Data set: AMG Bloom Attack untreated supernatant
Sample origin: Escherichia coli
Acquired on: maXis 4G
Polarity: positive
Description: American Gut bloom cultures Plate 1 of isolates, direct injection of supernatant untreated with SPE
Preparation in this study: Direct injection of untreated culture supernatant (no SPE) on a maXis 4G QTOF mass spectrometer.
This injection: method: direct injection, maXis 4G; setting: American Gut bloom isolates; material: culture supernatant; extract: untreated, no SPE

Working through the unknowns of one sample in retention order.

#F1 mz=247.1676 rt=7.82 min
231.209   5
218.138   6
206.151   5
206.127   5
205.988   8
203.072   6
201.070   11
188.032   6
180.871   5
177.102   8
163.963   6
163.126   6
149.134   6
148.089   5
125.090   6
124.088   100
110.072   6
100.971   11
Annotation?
The ion is C12H19N6+. A better scan would help confirm this. Confidence 0.96.
Peak formulas, by exact mass: 110.072: C5H8N3+; 124.088: C6H10N3+

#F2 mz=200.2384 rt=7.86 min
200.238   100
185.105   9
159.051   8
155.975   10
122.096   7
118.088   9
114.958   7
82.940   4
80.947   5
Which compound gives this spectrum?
Tentative composition C13H30N+.

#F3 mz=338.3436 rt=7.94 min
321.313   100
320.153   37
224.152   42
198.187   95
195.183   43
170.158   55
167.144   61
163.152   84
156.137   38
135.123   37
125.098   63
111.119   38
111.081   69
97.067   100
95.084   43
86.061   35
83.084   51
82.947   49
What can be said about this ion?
By mass alone: 167.144 C11H19O+, 111.081 C7H11O+, 86.061 C4H8NO+. No formula scored well. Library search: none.

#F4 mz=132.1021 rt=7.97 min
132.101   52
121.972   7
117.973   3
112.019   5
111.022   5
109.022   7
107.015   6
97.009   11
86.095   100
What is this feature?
The ion is C6H14NO2+. A better scan would help confirm this.

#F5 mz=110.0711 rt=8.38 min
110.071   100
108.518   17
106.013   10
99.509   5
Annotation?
The ion is C5H8N3+. A better scan would help confirm this.

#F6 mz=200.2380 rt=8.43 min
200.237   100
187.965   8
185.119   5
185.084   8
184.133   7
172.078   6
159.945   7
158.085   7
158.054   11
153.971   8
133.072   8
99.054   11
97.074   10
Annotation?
Tentative composition C13H30N+.

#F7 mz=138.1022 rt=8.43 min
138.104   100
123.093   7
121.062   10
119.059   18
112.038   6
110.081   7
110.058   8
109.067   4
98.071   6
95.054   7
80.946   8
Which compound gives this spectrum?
Tentative composition C7H12N3+. A better scan would help confirm this.

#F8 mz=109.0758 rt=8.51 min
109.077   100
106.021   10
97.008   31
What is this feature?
Tentative composition C6H9N2+. A better scan would help confirm this.

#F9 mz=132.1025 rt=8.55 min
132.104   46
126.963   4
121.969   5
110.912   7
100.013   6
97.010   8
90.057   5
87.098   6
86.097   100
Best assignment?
Ion C6H14NO2+, likely [M+H]+ of C6H13NO2; structure open. Class: Carboxylic acids and derivatives. A better scan would help confirm this. Confidence 0.86.
Peak formulas, by exact mass: 86.097: C5H12N+; 132.104: C6H14NO2+ precursor
Candidates for C6H13NO2 [M+H]+, with the chance of each: Leucine, CC(C)CC(N)C(=O)O, p=27%; not listed, p=73%

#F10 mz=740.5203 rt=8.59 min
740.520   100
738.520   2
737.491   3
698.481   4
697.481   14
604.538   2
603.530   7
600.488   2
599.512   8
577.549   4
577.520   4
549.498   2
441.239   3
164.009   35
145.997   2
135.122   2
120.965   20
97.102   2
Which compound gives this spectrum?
Ion C39H76NNaO8P+, likely [M+Na]+ of C39H76NO8P; structure open. Class: Glycerophospholipids. Confidence 0.71.
Peak formulas, by exact mass: 97.102: C7H13+; 145.997: C2H6NNaO3P+; 164.009: C2H8NNaO4P+; 441.239: C21H39NaO6P+; 599.512: C34H73NaO4P+; 603.530: C37H72NaO4+; 697.481: C37H71NaO8P+; 740.520: C39H76NNaO8P+ precursor

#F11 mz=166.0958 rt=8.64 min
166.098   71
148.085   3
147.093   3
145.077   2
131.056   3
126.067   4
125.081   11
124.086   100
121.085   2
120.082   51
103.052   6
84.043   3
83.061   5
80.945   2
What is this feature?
Neutral losses: C2H2O to 124.086. By mass alone: 83.061 C4H7N2+. No formula scored well. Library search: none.

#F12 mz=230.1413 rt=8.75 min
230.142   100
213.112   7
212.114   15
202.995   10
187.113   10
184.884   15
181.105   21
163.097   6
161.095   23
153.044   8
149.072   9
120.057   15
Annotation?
Tentative composition C12H16N5+. Another ion of the same compound would help confirm this.

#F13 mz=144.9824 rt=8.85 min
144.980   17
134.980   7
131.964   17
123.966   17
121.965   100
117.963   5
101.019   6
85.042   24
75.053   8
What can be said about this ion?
The ion is C2H7ClO3P+. A better scan would help confirm this. Much of the strong signal is not assigned to this ion.

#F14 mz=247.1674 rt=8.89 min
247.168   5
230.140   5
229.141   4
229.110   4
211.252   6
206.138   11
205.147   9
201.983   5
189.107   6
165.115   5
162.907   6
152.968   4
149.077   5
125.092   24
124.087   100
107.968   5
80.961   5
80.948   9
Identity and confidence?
The ion is C12H19N6+. A better scan would help confirm this. Confidence 0.96.
Peak formulas, by exact mass: 124.087: C6H10N3+; 230.140: C12H16N5+; 247.168: C12H19N6+ precursor

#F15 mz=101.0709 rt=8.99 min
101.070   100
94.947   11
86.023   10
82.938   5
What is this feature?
Tentative composition C4H9N2O+.

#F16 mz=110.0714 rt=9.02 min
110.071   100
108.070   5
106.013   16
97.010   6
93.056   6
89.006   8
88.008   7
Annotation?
Ion C5H8N3+, likely [M+H]+ of C5H7N3; structure open.

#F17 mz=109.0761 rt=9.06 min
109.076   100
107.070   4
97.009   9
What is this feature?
The ion is C6H9N2+. A better scan would help confirm this.

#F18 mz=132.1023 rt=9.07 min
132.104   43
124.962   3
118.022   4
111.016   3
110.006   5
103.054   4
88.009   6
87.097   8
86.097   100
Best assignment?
Ion C6H14NO2+, likely [M+H]+ of C6H13NO2; structure open. Class: Carboxylic acids and derivatives. A better scan would help confirm this. Confidence 0.87.
Peak formulas, by exact mass: 86.097: C5H12N+
Candidates for C6H13NO2 [M+H]+, with the chance of each: Isoleucine, CCC(C)C(N)C(=O)O, p=30%; Leucine, CC(C)CC(N)C(=O)O, p=4%; not listed, p=66%

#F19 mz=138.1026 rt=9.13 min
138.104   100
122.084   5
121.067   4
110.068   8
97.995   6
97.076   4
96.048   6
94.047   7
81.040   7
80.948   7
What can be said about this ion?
Tentative composition C7H12N3+. A better scan would help confirm this.

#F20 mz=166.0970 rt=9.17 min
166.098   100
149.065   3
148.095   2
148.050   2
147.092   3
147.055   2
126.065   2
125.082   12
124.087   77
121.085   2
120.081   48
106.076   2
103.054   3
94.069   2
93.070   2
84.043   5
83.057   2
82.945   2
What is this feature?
Ion C8H12N3O+, likely [M+H]+ of C8H11N3O; structure open. A better scan would help confirm this. Confidence 0.91.
Peak formulas, by exact mass: 124.087: C6H10N3+; 166.098: C8H12N3O+ precursor
Candidates for C8H11N3O [M+H]+, with the chance of each: N-(2,5-dimethylpyrimidin-4-yl)acetamide, CC(=O)Nc1nc(C)ncc1C (in silico), p=7%; N-(4,6-dimethylpyrimidin-2-yl)acetamide, CC(=O)Nc1nc(C)cc(C)n1, p=3%; not listed, p=90%

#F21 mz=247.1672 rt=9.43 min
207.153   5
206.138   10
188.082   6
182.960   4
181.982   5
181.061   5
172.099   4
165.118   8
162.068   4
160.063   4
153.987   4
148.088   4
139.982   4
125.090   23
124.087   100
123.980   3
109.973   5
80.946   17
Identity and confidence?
Tentative composition C12H19N6+. A better scan would help confirm this. Confidence 0.90.
Peak formulas, by exact mass: 124.087: C6H10N3+; 148.088: C8H10N3+

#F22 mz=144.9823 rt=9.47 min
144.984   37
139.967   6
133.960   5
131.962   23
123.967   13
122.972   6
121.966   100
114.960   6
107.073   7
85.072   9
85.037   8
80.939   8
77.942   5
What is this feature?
Reads as inorganic or metal-containing ion. Confidence 0.80.

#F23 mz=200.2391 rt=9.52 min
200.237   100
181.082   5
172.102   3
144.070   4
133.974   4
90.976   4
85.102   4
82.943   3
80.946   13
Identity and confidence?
Tentative composition C13H30N+. A better scan would help confirm this.

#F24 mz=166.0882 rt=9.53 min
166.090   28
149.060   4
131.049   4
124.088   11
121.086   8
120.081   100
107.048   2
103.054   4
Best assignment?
Tentatively Phenylalanine, NC(Cc1ccccc1)C(=O)O or a related isomer (C9H11NO2, [M+H]+). Class: Carboxylic acids and derivatives. Confidence 0.51.
Peak formulas, by exact mass: 103.054: C8H7+; 120.081: C8H10N+; 149.060: C9H9O2+
Candidates for C9H11NO2 [M+H]+, with the chance of each: Phenylalanine, NC(Cc1ccccc1)C(=O)O, p=46%; not listed, p=54%

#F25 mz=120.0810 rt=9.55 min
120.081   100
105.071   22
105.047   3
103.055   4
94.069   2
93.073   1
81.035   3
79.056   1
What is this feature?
The ion is C8H10N+. A better scan would help confirm this.
